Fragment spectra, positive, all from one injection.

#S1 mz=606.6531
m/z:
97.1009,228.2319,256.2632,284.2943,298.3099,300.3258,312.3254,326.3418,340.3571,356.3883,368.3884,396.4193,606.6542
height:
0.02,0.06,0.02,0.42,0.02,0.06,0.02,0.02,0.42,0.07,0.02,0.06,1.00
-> Best ion formula, uncertain: C41H84NO+. Retention time: 68.9 min.
Chance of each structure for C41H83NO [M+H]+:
  0.07 CCCCCCCCCCCCCCCCCCCCCC(=O)NCCCCCCCCCCCCCCCCCCC (in silico)
  0.05 CCCCCCCCCCCCCCCCCCCCCCCNC(=O)CCCCCCCCCCCCCCCCC (in silico)
  0.88 other
Annotated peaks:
  m/z 606.6542 C41H84NO+ (precursor)
  m/z 396.4193 C26H54NO+
  m/z 368.3884 C24H50NO+
  m/z 356.3883 C23H50NO+
  m/z 340.3571 C22H46NO+
  m/z 312.3254 C20H42NO+
  m/z 300.3258 C19H42NO+
  m/z 284.2943 C18H38NO+
  m/z 256.2632 C16H34NO+
  m/z 228.2319 C14H30NO+

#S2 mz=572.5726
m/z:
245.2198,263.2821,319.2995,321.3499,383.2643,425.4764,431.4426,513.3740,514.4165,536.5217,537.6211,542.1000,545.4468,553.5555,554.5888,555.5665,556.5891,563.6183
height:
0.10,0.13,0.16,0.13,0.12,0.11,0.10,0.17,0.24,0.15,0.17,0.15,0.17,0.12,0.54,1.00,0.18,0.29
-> Best ion formula, uncertain: C37H75NNaO+. Another ion of the same compound would help confirm this. Retention time: 68.9 min.

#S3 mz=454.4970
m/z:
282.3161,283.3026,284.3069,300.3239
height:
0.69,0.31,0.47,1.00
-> Best ion formula, uncertain: C30H64NO+. Retention time: 68.9 min.

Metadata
Species: Homo sapiens
Instrument: LTQ Orbitrap Velos
Method: lipidomics, positive mode
Treatment: mock infection
Material: Calu-3 2B4 cells
Time: 18 hours
Study: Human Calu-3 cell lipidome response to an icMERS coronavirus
